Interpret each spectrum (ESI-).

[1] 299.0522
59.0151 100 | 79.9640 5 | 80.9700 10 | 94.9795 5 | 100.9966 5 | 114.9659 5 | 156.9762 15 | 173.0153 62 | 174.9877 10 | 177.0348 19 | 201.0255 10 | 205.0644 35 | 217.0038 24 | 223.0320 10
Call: Tentative formulas, best first: C12H15N2O3S2- 0.58. The first would be C12H16N2O3S2 as [M-H]-. If C12H15N2O3S2-: fragment formulas: 205.0644 C10H9N2O3-, 177.0348 C5H9N2O3S-, 59.0151 C2H3O2-. Observed at 189 s.

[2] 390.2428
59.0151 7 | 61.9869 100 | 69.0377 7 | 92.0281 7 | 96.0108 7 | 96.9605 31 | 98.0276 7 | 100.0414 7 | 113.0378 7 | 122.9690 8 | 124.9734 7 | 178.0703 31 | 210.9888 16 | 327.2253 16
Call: Small ions: 100.0414 C4H6NO2-, 96.0108 C4H2NO2-, 59.0151 C2H3O2-. The spectrum may be mixed. Observed at 189 s.

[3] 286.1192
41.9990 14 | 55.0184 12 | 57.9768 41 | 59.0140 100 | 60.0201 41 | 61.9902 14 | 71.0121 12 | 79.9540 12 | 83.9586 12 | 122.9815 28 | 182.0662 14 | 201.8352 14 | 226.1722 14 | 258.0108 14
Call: Small ions: 59.0140 C2H3O2-, 55.0184 C3H3O-. Observed at 190 s.

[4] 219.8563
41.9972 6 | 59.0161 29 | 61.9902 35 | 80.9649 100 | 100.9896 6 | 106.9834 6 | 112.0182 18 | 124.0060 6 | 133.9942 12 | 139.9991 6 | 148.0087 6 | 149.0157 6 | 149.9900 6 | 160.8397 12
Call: Unassigned. Observed at 186 s.

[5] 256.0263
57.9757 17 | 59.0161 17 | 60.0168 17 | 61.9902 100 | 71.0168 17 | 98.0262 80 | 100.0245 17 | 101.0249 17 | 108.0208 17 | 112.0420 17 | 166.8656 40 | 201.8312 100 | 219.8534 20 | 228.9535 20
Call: Small ions: 112.0420 C5H6NO2-, 98.0262 C4H4NO2-. The spectrum may be mixed. Observed at 190 s.

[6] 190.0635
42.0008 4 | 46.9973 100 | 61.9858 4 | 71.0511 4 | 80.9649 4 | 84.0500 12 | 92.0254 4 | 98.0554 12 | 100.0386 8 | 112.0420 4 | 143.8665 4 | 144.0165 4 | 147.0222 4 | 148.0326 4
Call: Tentative formulas, best first: C6H12N3O2S- 0.11. Observed at 188 s.

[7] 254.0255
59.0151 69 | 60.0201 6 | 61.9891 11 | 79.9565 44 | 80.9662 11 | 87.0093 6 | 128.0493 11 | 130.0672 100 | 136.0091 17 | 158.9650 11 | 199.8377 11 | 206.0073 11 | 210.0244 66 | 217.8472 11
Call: Small ions: 87.0093 C3H3O3-, 59.0151 C2H3O2-. Tentative formulas, best first: C9H8N3O4S- 0.13. Observed at 185 s.

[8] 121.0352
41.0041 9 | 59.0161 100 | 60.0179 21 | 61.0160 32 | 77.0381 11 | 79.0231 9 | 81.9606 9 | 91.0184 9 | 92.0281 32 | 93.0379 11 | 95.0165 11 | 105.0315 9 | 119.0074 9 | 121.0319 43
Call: Losses from the precursor: C2H4O2 to 61.0160. Observed at 186 s.

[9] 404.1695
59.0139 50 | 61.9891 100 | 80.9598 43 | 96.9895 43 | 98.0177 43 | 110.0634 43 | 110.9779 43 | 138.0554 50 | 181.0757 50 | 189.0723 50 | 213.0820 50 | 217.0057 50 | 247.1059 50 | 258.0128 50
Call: Ion formula probably C21H26NO7-. Much of the strong signal is not assigned to this ion. Observed at 187 s.

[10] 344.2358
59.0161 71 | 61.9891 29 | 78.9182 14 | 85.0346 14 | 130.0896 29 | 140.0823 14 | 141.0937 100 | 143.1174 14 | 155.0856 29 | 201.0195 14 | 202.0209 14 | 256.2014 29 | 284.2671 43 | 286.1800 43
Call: Small ions: 130.0896 C6H12NO2-. Observed at 190 s.

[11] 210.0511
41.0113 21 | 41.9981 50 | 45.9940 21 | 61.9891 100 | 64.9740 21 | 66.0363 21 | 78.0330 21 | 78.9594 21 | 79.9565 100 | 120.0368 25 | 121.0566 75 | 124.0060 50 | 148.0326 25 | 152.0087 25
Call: Ion formula probably C8H8N3O4-. Much of the strong signal is not assigned to this ion. Observed at 186 s.

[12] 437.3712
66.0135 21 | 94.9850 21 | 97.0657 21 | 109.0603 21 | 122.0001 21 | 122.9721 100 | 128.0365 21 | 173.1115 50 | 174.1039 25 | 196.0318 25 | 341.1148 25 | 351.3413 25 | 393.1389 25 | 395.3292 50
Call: Losses from the precursor: C3H6 to 395.3292. Observed at 185 s.

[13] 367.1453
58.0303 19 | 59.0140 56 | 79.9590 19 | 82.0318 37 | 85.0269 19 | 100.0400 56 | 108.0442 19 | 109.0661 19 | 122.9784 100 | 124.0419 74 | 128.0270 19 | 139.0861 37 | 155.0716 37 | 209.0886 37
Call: Small ions: 82.0318 C4H4NO-, 59.0140 C2H3O2-, 58.0303 C2H4NO-. Observed at 190 s.

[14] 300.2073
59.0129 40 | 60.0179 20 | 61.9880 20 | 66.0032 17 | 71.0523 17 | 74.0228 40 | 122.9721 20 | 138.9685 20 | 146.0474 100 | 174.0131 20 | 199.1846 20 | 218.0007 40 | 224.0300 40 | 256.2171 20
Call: Small ions: 71.0523 C4H7O-, 59.0129 C2H3O2-. The spectrum may be mixed. Observed at 190 s.

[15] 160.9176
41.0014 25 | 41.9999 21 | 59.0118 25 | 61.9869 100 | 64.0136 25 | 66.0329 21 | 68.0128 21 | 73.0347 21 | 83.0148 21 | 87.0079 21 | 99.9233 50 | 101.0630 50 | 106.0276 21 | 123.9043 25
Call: No confident match or formula. Observed at 189 s.

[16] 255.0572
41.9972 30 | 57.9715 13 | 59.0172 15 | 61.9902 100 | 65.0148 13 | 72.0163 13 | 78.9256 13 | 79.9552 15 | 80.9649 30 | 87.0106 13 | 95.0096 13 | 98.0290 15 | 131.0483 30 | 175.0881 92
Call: Small ions: 87.0106 C3H3O3-. The spectrum may be mixed. Observed at 190 s.

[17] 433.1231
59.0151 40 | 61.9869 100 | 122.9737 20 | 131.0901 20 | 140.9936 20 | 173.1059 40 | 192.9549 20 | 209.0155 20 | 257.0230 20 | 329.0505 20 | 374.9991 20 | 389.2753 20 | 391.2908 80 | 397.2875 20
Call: Small ions: 59.0151 C2H3O2-. Observed at 189 s.

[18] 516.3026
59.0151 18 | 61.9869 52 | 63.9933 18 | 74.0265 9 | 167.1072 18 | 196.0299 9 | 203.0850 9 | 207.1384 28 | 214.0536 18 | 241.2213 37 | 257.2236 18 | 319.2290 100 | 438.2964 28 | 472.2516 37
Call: Small ions: 74.0265 C2H4NO2-, 59.0151 C2H3O2-. Observed at 186 s.

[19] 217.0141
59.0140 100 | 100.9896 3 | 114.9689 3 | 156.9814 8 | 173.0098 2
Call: Small ions: 59.0140 C2H3O2-. Tentative formulas, best first: C3H11N2O5P2- 0.08. Observed at 191 s.

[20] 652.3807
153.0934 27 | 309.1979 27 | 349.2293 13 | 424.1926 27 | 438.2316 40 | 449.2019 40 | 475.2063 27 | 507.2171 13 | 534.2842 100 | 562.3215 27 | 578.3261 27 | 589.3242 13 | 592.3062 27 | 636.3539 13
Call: Tentative formulas, best first: C31H59NO11P- 0.46. Observed at 190 s.

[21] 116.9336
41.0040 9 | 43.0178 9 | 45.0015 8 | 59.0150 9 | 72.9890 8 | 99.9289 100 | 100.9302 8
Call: Unknown. Observed at 186 s.

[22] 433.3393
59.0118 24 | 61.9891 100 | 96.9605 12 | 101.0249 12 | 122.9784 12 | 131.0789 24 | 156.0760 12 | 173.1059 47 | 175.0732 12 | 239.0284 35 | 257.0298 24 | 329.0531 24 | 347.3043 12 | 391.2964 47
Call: Losses from the precursor: C3H6 to 391.2964. Tentative formulas, best first: C26H45N2O3- 0.11. The spectrum may be mixed. Observed at 188 s.

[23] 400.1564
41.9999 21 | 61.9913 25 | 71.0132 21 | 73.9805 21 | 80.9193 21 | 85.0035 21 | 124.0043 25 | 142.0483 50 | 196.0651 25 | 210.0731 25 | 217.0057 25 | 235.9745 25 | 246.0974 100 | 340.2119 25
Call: Small ions: 71.0132 C3H3O2-. Observed at 187 s.

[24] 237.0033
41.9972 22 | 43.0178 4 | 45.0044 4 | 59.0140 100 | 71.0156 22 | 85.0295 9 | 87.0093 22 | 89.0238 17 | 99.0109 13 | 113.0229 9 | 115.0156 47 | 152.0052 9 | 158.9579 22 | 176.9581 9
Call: Losses from the precursor: C6H6 to 158.9579. Small ions: 99.0109 C4H3O3-, 87.0093 C3H3O3-, 71.0156 C3H3O2-, 59.0140 C2H3O2-. Observed at 185 s.

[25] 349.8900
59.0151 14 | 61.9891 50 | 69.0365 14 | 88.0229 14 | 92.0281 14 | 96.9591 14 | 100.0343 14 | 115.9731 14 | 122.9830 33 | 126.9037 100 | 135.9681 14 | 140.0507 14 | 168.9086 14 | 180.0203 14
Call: Small ions: 69.0365 C4H5O-, 59.0151 C2H3O2-. Observed at 189 s.

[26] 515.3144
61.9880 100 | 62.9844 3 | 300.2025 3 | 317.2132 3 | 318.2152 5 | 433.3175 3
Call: Tentative formulas, best first: C26H47N2O6S- 0.19. Observed at 187 s.

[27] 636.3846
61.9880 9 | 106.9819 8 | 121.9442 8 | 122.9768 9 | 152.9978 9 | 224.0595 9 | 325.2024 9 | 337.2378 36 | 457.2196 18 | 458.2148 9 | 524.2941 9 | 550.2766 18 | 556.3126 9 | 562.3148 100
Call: Tentative formulas, best first: C33H54N3O9- 0.08. Observed at 190 s.

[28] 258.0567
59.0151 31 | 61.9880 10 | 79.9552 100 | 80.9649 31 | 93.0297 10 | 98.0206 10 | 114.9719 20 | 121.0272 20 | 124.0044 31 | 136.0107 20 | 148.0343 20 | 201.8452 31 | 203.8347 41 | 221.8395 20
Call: Small ions: 59.0151 C2H3O2-. The spectrum may be mixed. Observed at 191 s.

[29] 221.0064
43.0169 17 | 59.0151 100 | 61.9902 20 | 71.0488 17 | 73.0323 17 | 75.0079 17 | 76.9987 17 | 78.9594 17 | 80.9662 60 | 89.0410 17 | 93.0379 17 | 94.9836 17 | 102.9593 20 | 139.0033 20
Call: Small ions: 75.0079 C2H3O3-, 59.0151 C2H3O2-. Observed at 189 s.

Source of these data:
Organism: Haliotis discus hannai
Acquired on: ABI Sciex 5600 TripleTOF
Run details: acclimation: 30 °C for 62 days; material: hepatopancreas; method: negative ion mode, HILIC; treatment: 31 °C acute heat for 3 hours; heat exposure: group H exposure to 31°C for 3hours; chromatography: HILIC; Acquity UPLC BEH Amide (100 x 2.1mm, 1.7µm)
Project: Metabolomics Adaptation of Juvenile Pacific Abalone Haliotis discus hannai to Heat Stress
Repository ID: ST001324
